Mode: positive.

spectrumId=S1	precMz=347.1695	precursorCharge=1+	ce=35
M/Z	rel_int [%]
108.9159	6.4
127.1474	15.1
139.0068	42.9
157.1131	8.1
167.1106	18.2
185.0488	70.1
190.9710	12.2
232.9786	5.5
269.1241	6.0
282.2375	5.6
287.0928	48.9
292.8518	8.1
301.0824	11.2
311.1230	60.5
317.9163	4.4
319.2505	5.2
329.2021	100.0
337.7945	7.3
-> Tentative composition C16H27O8+. Some main peaks are unassigned, so the spectrum may be mixed. RT 32.8 min.

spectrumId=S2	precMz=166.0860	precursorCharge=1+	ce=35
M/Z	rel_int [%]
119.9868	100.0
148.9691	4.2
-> Tentative composition C9H12NO2+. This scan alone may not settle the call. Some main peaks are unassigned, so the spectrum may be mixed. RT 29.2 min.

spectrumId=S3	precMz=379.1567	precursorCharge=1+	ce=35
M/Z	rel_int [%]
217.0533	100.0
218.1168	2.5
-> Tentative composition C14H28NaO10+. This scan alone may not settle the call. RT 28.7 min.

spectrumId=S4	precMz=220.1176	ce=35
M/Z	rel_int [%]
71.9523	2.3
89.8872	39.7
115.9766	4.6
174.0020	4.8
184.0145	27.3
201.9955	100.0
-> Tentative composition C9H18NO5+. This scan alone may not settle the call. Some main peaks are unassigned, so the spectrum may be mixed. RT 30.6 min.

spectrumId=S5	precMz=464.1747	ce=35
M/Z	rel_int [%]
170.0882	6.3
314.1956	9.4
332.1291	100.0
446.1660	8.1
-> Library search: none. No confident formula. RT 24.5 min.

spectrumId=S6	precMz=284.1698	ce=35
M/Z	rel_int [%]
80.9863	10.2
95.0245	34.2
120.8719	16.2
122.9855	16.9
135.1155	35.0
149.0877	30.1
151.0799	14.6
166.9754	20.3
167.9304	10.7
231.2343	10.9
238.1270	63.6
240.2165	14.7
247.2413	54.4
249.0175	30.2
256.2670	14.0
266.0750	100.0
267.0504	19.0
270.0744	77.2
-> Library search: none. No confident formula. Losses from the precursor: C2H6O to 238.1270. RT 27.2 min.

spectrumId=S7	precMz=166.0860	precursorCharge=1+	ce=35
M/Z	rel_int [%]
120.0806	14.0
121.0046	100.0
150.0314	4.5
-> Tentative composition C9H12NO2+. Some main peaks are unassigned, so the spectrum may be mixed. The spectrum may be mixed. RT 29.8 min.

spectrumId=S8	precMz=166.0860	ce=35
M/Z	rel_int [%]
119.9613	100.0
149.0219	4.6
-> The ion is C9H12NO2+. This scan alone may not settle the call. Some main peaks are unassigned, so the spectrum may be mixed. The spectrum may be mixed. RT 28.5 min.

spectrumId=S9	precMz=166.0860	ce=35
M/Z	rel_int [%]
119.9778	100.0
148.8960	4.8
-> Tentative composition C9H12NO2+. Some main peaks are unassigned, so the spectrum may be mixed. The spectrum may be mixed. RT 28.7 min.

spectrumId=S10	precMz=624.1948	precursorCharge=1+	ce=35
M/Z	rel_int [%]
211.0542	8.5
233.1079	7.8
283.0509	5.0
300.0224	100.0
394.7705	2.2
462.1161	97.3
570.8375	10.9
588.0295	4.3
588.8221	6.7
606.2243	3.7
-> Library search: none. Formula candidates: C32H31N3NaO9+, score 0.40. RT 32.2 min.

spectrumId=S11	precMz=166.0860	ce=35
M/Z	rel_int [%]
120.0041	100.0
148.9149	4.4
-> Tentative composition C9H12NO2+. This scan alone may not settle the call. Some main peaks are unassigned, so the spectrum may be mixed. RT 29.2 min.

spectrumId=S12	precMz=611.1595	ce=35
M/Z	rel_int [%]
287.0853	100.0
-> Tentative composition C27H31O16+. Confidence 0.63. RT 32.8 min.

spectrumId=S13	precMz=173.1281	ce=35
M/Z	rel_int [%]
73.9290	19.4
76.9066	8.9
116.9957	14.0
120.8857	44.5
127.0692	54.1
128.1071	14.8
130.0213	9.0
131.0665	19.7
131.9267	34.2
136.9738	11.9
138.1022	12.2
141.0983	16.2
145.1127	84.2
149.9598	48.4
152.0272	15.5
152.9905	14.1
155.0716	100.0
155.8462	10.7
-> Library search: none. No confident formula. Losses from the precursor: CH3NO to 128.1071. RT 25.5 min.

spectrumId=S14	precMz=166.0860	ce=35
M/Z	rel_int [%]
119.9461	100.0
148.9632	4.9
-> Tentative composition C9H12NO2+. This scan alone may not settle the call. Some main peaks are unassigned, so the spectrum may be mixed. RT 28.7 min.

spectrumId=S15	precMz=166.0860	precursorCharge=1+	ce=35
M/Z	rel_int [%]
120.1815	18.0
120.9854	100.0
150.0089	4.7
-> Tentative composition C9H12NO2+. This scan alone may not settle the call. Some main peaks are unassigned, so the spectrum may be mixed. RT 29.7 min.

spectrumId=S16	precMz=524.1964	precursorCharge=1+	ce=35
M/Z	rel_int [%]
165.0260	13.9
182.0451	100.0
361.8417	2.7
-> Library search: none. No confident formula. RT 25.1 min.

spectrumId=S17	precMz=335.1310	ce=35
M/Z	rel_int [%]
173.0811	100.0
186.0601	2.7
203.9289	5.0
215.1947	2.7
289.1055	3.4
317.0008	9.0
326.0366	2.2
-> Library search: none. No confident formula. RT 25.2 min.

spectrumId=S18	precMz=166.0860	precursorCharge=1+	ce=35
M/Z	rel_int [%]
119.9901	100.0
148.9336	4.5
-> Tentative composition C9H12NO2+. This scan alone may not settle the call. Some main peaks are unassigned, so the spectrum may be mixed. RT 29.8 min.

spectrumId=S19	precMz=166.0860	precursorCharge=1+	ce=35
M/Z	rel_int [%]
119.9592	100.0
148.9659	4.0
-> Tentative composition C9H12NO2+. This scan alone may not settle the call. Some main peaks are unassigned, so the spectrum may be mixed. The spectrum may be mixed. RT 29.3 min.

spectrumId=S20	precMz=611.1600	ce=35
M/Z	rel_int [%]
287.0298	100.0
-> Tentative composition C27H31O16+. This scan alone may not settle the call. Some main peaks are unassigned, so the spectrum may be mixed. RT 32.8 min.

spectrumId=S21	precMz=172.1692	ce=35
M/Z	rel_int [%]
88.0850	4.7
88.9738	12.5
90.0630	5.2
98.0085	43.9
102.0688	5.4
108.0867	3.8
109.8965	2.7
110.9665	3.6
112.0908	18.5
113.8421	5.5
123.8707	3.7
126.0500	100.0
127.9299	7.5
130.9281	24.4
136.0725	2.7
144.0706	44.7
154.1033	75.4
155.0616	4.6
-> Tentative composition C10H22NO+. Some main peaks are unassigned, so the spectrum may be mixed. RT 24.2 min.

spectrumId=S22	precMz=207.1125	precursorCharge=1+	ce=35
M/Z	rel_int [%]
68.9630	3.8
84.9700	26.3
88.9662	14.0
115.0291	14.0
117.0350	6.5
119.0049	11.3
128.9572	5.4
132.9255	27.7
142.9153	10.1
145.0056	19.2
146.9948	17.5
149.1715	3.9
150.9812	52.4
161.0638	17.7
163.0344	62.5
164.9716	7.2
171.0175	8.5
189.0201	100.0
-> Tentative composition C11H15N2O2+. Some main peaks are unassigned, so the spectrum may be mixed. RT 29.6 min.

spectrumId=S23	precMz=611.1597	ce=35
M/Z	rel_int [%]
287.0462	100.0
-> Tentative composition C27H31O16+. This scan alone may not settle the call. Some main peaks are unassigned, so the spectrum may be mixed. RT 32.8 min.

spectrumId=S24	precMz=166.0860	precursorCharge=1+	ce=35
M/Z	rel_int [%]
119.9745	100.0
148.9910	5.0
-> Tentative composition C9H12NO2+. This scan alone may not settle the call. Some main peaks are unassigned, so the spectrum may be mixed. RT 29.8 min.

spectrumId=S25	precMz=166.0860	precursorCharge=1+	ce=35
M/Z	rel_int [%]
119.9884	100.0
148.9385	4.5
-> Tentative composition C9H12NO2+. This scan alone may not settle the call. Some main peaks are unassigned, so the spectrum may be mixed. RT 29.8 min.

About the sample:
Listed for the study as a whole: Petroselinum crispum, blank sample
Instrument: LTQ-FT (Thermo Fisher Scientific)
This injection: cultivar: Paramount; organism: Petroselinum crispum; tissue: shoot; treatment: greenhouse grown
Project: LC-MS analysis of parsley
